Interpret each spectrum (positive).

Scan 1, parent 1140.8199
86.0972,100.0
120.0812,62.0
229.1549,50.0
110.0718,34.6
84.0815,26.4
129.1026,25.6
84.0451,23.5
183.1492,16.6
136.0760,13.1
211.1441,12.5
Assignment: Small ions: 136.0760 C8H10NO+, 86.0972 C5H12N+, 84.0815 C5H10N+, 84.0451 C4H6NO+. No confident formula. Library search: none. tR 9.3 min.

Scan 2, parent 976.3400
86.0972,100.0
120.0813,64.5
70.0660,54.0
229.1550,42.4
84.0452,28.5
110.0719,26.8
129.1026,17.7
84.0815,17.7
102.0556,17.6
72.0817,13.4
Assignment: Small ions: 102.0556 C4H8NO2+, 86.0972 C5H12N+, 84.0815 C5H10N+, 84.0452 C4H6NO+, 72.0817 C4H10N+, 70.0660 C4H8N+. No confident formula. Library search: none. tR 9.3 min.

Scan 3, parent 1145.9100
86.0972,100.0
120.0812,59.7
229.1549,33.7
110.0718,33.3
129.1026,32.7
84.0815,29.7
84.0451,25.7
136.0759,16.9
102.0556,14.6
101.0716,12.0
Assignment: Small ions: 136.0759 C8H10NO+, 102.0556 C4H8NO2+, 101.0716 C4H9N2O+, 86.0972 C5H12N+, 84.0815 C5H10N+, 84.0451 C4H6NO+. No confident formula. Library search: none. tR 9.3 min.

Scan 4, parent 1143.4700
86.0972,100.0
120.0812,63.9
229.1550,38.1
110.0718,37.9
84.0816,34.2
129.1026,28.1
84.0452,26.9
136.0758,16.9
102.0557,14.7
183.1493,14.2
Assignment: Small ions: 102.0557 C4H8NO2+, 86.0972 C5H12N+, 84.0816 C5H10N+, 84.0452 C4H6NO+. No confident formula. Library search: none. tR 9.3 min.

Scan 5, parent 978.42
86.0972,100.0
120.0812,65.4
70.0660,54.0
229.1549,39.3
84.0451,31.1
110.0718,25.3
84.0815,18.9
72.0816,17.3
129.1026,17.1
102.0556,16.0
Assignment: Small ions: 102.0556 C4H8NO2+, 86.0972 C5H12N+, 84.0815 C5H10N+, 84.0451 C4H6NO+, 72.0816 C4H10N+, 70.0660 C4H8N+. No confident formula. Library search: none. tR 9.3 min.

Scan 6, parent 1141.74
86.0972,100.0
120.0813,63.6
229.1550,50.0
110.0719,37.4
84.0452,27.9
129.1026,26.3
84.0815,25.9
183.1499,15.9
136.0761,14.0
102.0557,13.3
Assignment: Small ions: 136.0761 C8H10NO+, 102.0557 C4H8NO2+, 86.0972 C5H12N+, 84.0815 C5H10N+, 84.0452 C4H6NO+. No confident formula. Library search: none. tR 9.3 min.

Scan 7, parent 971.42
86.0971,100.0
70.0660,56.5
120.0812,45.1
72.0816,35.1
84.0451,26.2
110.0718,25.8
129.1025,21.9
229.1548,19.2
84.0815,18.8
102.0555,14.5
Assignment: Small ions: 102.0555 C4H8NO2+, 86.0971 C5H12N+, 84.0815 C5H10N+, 84.0451 C4H6NO+, 72.0816 C4H10N+, 70.0660 C4H8N+. No confident formula. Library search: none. tR 9.3 min.

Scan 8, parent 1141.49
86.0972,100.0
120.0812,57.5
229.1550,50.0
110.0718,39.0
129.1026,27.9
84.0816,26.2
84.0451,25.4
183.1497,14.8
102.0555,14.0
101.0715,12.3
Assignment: Small ions: 102.0555 C4H8NO2+, 101.0715 C4H9N2O+, 86.0972 C5H12N+, 84.0816 C5H10N+, 84.0451 C4H6NO+. No confident formula. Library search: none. tR 9.3 min.

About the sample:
Sample origin: Nostoc punctiforme
MS platform: Q Exactive
Preparation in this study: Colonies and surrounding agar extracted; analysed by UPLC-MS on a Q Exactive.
Strain: ATCC 29133 (PCC 73102)
Genotype: pks2 knockout
Dataset: Nostoc punctiforme ATCC 29133
